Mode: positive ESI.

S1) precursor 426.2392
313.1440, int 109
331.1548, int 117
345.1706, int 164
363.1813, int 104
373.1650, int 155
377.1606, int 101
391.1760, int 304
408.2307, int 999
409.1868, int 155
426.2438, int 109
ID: Not annotated. tR 380 s.

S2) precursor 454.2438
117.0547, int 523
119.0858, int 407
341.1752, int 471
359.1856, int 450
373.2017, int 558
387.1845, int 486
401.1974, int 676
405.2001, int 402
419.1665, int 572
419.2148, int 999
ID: Ion C23H36NO8+, likely [M+NH4]+ of C23H32O8; structure open. tR 433 s.
Peak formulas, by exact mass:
  373.2017: C22H29O5+
  359.1856: C21H27O5+
  341.1752: C21H25O4+
  119.0858: C9H11+
  117.0547: C5H9O3+

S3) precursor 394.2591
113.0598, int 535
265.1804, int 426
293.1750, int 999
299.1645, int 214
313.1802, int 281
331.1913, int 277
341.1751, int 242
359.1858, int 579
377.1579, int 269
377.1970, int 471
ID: Ion C22H36NO5+, likely [M+NH4]+ of C22H32O5; structure open. A better scan would help confirm this. tR 462 s.
Peak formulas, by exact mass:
  331.1913: C20H27O4+
  313.1802: C20H25O3+
  299.1645: C19H23O3+
  293.1750: C17H25O4+
  265.1804: C16H25O3+
  113.0598: C6H9O2+

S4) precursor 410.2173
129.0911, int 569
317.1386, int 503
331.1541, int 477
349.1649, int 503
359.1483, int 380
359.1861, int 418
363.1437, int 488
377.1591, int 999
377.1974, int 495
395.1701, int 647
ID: Ion C21H32NO7+, likely [M+NH4]+ of C21H28O7; structure open. A better scan would help confirm this. tR 413 s.
Peak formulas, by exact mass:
  349.1649: C19H25O6+
  331.1541: C19H23O5+
  317.1386: C18H21O5+
  129.0911: C7H13O2+

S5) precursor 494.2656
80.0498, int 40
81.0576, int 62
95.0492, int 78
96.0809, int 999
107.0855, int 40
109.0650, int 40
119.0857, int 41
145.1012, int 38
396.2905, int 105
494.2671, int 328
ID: Small ions: 96.0809 C6H10N+, 95.0492 C6H7O+. Ranked ion formulas (unconfirmed): C28H36N3O5+ (score 0.18, explains 93%). tR 452 s.

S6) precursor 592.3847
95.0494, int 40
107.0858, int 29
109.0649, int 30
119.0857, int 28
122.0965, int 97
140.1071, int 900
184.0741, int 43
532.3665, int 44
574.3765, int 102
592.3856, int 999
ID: Ion C33H54NO8+, likely [M+H]+ of C33H53NO8; structure open. A better scan would help confirm this. tR 394 s.
Peak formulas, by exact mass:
  592.3856: C33H54NO8+ (precursor)
  140.1071: C8H14NO+
  122.0965: C8H12N+
  95.0494: C6H7O+

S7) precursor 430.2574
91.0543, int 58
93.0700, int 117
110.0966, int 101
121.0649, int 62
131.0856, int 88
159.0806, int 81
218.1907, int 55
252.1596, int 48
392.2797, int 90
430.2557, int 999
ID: Small ions: 131.0856 C10H11+, 121.0649 C8H9O+, 110.0966 C7H12N+, 93.0700 C7H9+, 91.0543 C7H7+. Often a marker: 91.0543 (benzyl or tropylium); isomers are possible. tR 388 s.

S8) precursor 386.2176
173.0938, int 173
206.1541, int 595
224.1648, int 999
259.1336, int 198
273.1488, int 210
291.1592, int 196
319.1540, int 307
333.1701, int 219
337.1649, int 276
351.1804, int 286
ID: Ion C19H32NO7+, likely [M+H]+ of C19H31NO7; structure open. tR 460 s.
Peak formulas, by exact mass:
  351.1804: C19H27O6+
  337.1649: C18H25O6+
  333.1701: C19H25O5+
  319.1540: C18H23O5+
  291.1592: C17H23O4+
  273.1488: C17H21O3+
  259.1336: C16H19O3+
  224.1648: C13H22NO2+
  206.1541: C13H20NO+

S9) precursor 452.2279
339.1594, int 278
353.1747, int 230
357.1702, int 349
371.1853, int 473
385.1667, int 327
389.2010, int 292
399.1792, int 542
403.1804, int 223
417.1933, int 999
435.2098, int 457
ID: Ion C23H34NO8+, likely [M+NH4]+ of C23H30O8; structure open. tR 403 s.
Peak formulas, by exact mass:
  371.1853: C22H27O5+
  357.1702: C21H25O5+
  353.1747: C22H25O4+
  339.1594: C21H23O4+

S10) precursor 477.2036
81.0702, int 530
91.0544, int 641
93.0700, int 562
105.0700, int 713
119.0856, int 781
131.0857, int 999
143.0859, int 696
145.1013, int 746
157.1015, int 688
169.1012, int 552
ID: Small ions: 169.1012 C13H13+, 157.1015 C12H13+, 143.0859 C11H11+, 131.0857 C10H11+, 119.0856 C9H11+, 105.0700 C8H9+, 93.0700 C7H9+, 91.0544 C7H7+, 81.0702 C6H9+. Often a marker: 91.0544 (benzyl or tropylium); isomers are possible. Ranked ion formulas (unconfirmed): C25H34O7P+ (score 0.35, explains 100%). tR 461 s.

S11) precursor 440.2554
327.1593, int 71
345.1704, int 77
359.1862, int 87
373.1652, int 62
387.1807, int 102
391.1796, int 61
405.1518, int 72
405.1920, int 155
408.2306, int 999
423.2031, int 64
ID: Unknown. tR 406 s.

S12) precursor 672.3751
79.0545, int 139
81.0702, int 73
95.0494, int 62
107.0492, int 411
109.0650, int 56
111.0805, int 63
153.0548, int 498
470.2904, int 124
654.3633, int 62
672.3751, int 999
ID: Ion formula probably C37H54NO10+. tR 440 s.
Peak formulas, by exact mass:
  672.3751: C37H54NO10+ (precursor)
  654.3633: C37H52NO9+
  470.2904: C28H40NO5+
  153.0548: C8H9O3+
  111.0805: C7H11O+
  109.0650: C7H9O+
  107.0492: C7H7O+
  95.0494: C6H7O+
  81.0702: C6H9+
  79.0545: C6H7+

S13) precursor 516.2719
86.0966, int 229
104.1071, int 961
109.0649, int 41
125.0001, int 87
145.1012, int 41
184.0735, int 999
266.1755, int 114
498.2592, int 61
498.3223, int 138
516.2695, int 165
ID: A weak lead: LPC 17:5;O, C25H42NO8P, [M+H]+. tR 439 s.
Peak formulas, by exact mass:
  516.2695: C25H43NO8P+ (precursor)
  266.1755: C15H24NO3+
  184.0735: C5H15NO4P+
  125.0001: C2H6O4P+
  109.0649: C7H9O+
  104.1071: C5H14NO+
  86.0966: C5H12N+

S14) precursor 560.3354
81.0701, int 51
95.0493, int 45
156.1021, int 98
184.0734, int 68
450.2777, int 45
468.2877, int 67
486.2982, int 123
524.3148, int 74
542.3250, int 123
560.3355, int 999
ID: Mass differences fit H2O to 542.3250, 2 H2O to 524.3148. Ranked ion formulas (unconfirmed): C28H51NO8P+ (score 0.86, explains 96%). If right, neutral C28H50NO8P, [M+H]+. If C28H51NO8P+: main product ions: 542.3250 C28H49NO7P+, 524.3148 C28H47NO6P+, 486.2982 C25H45NO6P+, 468.2877 C25H43NO5P+, 450.2777 C25H41NO4P+, 184.0734 C5H15NO4P+, 156.1021 C8H14NO2+, 95.0493 C6H7O+, 81.0701 C6H9+. tR 440 s.

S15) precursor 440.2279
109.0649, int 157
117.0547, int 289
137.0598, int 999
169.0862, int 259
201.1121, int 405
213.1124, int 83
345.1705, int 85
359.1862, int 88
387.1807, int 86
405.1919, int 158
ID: Ion C22H34NO8+, likely [M+NH4]+ of C22H30O8; structure open. tR 430 s.
Peak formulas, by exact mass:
  405.1919: C22H29O7+
  387.1807: C22H27O6+
  359.1862: C21H27O5+
  345.1705: C20H25O5+
  213.1124: C11H17O4+
  201.1121: C10H17O4+
  169.0862: C9H13O3+
  137.0598: C8H9O2+
  117.0547: C5H9O3+
  109.0649: C7H9O+

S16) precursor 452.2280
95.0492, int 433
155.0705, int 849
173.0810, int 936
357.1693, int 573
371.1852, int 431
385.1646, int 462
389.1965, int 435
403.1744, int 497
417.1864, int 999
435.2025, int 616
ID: Ion C23H34NO8+, likely [M+NH4]+ of C23H30O8; structure open. tR 460 s.
Peak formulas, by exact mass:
  435.2025: C23H31O8+
  403.1744: C22H27O7+
  389.1965: C22H29O6+
  385.1646: C22H25O6+
  371.1852: C22H27O5+
  357.1693: C21H25O5+
  173.0810: C8H13O4+
  155.0705: C8H11O3+
  95.0492: C6H7O+

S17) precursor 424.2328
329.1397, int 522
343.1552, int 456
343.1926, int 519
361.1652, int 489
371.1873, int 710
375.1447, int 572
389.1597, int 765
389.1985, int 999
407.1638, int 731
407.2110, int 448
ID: Ion formula C22H34NO7+; adduct and structure open. A better scan would help confirm this. tR 435 s.

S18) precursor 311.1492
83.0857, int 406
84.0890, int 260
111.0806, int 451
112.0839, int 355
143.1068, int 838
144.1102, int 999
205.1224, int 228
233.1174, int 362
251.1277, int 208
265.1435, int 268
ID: Ion C16H23O6+, likely [M+H]+ of C16H22O6; structure open. tR 387 s.
Peak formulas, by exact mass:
  265.1435: C15H21O4+
  251.1277: C14H19O4+
  233.1174: C14H17O3+
  205.1224: C13H17O2+
  143.1068: C8H15O2+
  111.0806: C7H11O+
  83.0857: C6H11+

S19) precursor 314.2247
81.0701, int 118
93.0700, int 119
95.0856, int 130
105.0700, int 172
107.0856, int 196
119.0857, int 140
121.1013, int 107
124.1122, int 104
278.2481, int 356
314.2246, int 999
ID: Mass differences fit HCl to 278.2481. Small ions: 124.1122 C8H14N+, 121.1013 C9H13+, 119.0857 C9H11+, 107.0856 C8H11+, 105.0700 C8H9+, 95.0856 C7H11+, 93.0700 C7H9+, 81.0701 C6H9+. tR 417 s.

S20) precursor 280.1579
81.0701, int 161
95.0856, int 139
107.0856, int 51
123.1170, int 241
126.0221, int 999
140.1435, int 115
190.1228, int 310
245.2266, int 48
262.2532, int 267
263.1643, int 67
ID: Likely Tau-C10:0, CCCCCCCCCC(=O)NCCS(=O)(=O)O or a close isomer (C12H25NO4S, [M+H]+). Likely class: Fatty Acyls. tR 455 s.
Ranked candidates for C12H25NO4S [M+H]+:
  Tau-C10:0, CCCCCCCCCC(=O)NCCS(=O)(=O)O, p=0.14
  other, p=0.86
Peak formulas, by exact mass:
  190.1228: C12H16NO+
  140.1435: C9H18N+
  126.0221: C2H8NO3S+
  123.1170: C9H15+
  107.0856: C8H11+
  95.0856: C7H11+
  81.0701: C6H9+

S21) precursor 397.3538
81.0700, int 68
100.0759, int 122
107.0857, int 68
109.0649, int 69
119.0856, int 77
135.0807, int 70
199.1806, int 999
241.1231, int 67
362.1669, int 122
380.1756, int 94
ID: Possibly a dimer of the ion at 199.1806. Small ions: 135.0807 C9H11O+, 119.0856 C9H11+, 109.0649 C7H9O+, 107.0857 C8H11+, 100.0759 C5H10NO+, 81.0700 C6H9+. Ranked ion formulas (unconfirmed): C22H45N4O2+ (score 0.37, explains 85%). tR 447 s.

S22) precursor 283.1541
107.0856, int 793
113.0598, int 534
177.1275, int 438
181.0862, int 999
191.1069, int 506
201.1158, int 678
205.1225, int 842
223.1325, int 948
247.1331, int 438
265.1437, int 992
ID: Ion formula C15H23O5+; adduct and structure open. A better scan would help confirm this. tR 405 s.
Peak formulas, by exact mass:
  265.1437: C15H21O4+
  247.1331: C15H19O3+
  223.1325: C13H19O3+
  205.1225: C13H17O2+
  191.1069: C12H15O2+
  181.0862: C10H13O3+
  177.1275: C12H17O+
  113.0598: C6H9O2+
  107.0856: C8H11+

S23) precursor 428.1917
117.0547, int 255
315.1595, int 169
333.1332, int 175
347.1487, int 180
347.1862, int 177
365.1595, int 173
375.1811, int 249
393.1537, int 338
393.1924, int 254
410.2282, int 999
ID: Ion C20H30NO9+, likely [M+NH4]+ of C20H26O9; structure open. tR 380 s.
Peak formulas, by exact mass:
  393.1537: C20H25O8+
  365.1595: C19H25O7+
  347.1487: C19H23O6+
  333.1332: C18H21O6+
  315.1595: C19H23O4+
  117.0547: C5H9O3+

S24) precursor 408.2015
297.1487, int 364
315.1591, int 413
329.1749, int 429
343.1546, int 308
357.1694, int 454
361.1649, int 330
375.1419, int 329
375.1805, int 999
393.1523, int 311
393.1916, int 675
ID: Likely metal adduct ion. tR 421 s.

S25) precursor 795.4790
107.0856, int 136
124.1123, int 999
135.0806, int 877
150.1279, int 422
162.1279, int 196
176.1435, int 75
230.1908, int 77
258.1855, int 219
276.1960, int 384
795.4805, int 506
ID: Small ions: 162.1279 C11H16N+, 150.1279 C10H16N+, 135.0806 C9H11O+, 124.1123 C8H14N+, 107.0856 C8H11+. tR 446 s.

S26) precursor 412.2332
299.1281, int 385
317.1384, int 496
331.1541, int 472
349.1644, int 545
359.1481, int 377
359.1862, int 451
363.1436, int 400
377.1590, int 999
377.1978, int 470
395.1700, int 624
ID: Ion C21H34NO7+, likely [M+NH4]+ of C21H30O7; structure open. tR 405 s.
Peak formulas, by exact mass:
  359.1862: C21H27O5+
  349.1644: C19H25O6+
  331.1541: C19H23O5+
  317.1384: C18H21O5+
  299.1281: C18H19O4+

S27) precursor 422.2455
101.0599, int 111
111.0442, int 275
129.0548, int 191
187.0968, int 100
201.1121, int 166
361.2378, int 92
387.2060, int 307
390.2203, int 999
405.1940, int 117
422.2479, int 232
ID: Mass differences fit CH4O to 390.2203. Small ions: 129.0548 C6H9O3+, 111.0442 C6H7O2+, 101.0599 C5H9O2+. tR 423 s.

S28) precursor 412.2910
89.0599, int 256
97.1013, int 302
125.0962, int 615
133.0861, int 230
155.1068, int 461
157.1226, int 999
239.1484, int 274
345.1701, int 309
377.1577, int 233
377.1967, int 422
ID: Ion C19H42NO8+, likely [M+NH4]+ of C19H38O8; structure open. Much of the strong signal is not assigned to this ion. tR 443 s.

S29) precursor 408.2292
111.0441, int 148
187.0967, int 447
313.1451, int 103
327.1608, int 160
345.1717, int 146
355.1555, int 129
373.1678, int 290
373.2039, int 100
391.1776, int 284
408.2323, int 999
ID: Small ions: 111.0441 C6H7O2+. tR 399 s.

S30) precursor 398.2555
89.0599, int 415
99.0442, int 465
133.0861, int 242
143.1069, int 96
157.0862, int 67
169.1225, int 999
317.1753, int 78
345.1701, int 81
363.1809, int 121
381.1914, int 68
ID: Small ions: 169.1225 C10H17O2+, 157.0862 C8H13O3+, 143.1069 C8H15O2+, 99.0442 C5H7O2+, 89.0599 C4H9O2+. Often a marker: 89.0599 (polyethylene glycol unit); isomers are possible. tR 410 s.

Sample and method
Source given for the study: Ocean Environmental Samples
MS platform: Q Exactive
Method: Q Exactive
Title: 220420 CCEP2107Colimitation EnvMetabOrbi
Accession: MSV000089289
